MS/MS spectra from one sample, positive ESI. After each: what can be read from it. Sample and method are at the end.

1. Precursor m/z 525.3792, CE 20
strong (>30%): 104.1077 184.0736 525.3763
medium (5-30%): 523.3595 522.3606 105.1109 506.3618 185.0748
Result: The ion is C26H55NO7P+. Class: Glycerophospholipids. The selected precursor is its M+1 isotope peak. Confidence 0.91. Eluted at 503 s.

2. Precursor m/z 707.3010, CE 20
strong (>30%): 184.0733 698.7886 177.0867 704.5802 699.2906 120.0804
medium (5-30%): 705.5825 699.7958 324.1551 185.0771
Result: Reads as multiply charged ion. This ion alone may not settle the call. Confidence 0.90. Eluted at 549 s.

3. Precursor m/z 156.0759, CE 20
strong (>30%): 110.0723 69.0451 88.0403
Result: Fragment formulas: 110.0723 C5H8N3+, 88.0403 C3H6NO2+, 69.0451 C3H5N2+. [M+H]+ of C6H9N3O2, probably 3-(1-Pyrazolyl)-alanine, NC(Cn1cccn1)C(=O)O. Class: Carboxylic acids and derivatives. Confidence 0.78. Eluted at 530 s.
Candidates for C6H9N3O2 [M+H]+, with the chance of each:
  3-(1-Pyrazolyl)-alanine, NC(Cn1cccn1)C(=O)O (78%)
  none of these (22%)

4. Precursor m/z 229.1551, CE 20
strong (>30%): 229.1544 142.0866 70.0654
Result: Main product ions: 142.0866 C7H12NO2+, 70.0654 C4H8N+. Best ion formula, uncertain: C11H21N2O3+. Class: Carboxylic acids and derivatives. Confidence 0.78. Eluted at 534 s.

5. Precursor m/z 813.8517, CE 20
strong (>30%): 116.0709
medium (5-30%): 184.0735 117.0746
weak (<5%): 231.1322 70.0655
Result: Reads as multiply charged ion. This ion alone may not settle the call. Confidence 0.90. Eluted at 543 s.

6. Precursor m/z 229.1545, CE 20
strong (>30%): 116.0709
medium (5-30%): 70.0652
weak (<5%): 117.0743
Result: Assigned ions: 116.0709 C5H10NO2+, 70.0652 C4H8N+. Ion C11H21N2O3+, likely [M+H]+ of C11H20N2O3; structure open. Class: Carboxylic acids and derivatives. Confidence 0.84. Eluted at 540 s.

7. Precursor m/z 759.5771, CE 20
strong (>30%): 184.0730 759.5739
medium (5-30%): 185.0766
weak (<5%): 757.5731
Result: Likely the lipid PC 34:2 (C42H80NO8P, [M+H]+). The selected precursor is its M+1 isotope peak. Confidence 0.84. Eluted at 524 s.

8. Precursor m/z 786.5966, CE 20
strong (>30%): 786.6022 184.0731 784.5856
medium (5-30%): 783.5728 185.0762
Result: The ion is C44H85NO8P+. Class: Glycerophospholipids. This scan alone may not settle the call. Confidence 0.90. Eluted at 559 s.

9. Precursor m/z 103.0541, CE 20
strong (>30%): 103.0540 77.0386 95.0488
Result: The ion is C8H7+. Confidence 1.00. Eluted at 537 s.

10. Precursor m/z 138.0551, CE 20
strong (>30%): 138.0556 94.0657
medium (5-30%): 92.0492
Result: Precursor loses CO2 to 94.0657, CH2O2 to 92.0492. Assigned ions: 94.0657 C6H8N+, 92.0492 C6H6N+. The ion is C7H8NO2+. Confidence 1.00. Eluted at 511 s.

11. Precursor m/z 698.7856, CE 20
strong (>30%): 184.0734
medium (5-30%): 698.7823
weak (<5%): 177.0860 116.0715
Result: Reads as multiply charged ion. This ion alone may not settle the call. Confidence 0.90. Eluted at 548 s.

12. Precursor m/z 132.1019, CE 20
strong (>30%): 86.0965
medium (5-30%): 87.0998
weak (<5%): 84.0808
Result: Precursor loses CH2O2 to 86.0965. Assigned ions: 86.0965 C5H12N+, 84.0808 C5H10N+. Tentatively Leucine, CC(C)CC(N)C(=O)O or a related isomer (C6H13NO2, [M+H]+). Confidence 0.60. Eluted at 557 s.
Candidates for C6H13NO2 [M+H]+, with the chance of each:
  Leucine, CC(C)CC(N)C(=O)O (60%)
  Isoleucine, CCC(C)C(N)C(=O)O (9%)
  none of these (31%)

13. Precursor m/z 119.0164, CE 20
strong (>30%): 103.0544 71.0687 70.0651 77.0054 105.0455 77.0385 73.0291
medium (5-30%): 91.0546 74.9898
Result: Precursor loses C2H2O to 77.0054. Fragments with one fitting formula: 73.0291 C3H5O2+. Eluted at 556 s.

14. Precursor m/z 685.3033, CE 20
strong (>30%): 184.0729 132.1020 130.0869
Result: Reads as multiply charged ion. This ion alone may not settle the call. Confidence 0.90. Eluted at 560 s.

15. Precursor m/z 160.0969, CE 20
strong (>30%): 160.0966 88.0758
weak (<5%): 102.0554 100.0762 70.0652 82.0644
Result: Ion C7H14NO3+, likely [M+H]+ of C7H13NO3; structure open. This scan alone may not settle the call. Confidence 0.79. Eluted at 520 s.

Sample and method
Sample origin: Homo sapiens
MS platform: Bruker Impact II QqTOF
Study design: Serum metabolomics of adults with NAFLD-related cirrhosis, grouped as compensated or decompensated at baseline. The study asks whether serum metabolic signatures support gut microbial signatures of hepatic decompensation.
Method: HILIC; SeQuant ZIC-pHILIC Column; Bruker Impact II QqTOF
Material: serum
Clinical group: decompensated NAFLD-related cirrhosis
This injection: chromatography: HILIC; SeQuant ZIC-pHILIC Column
Project: Cirrhosis-related metabolomics study
Repository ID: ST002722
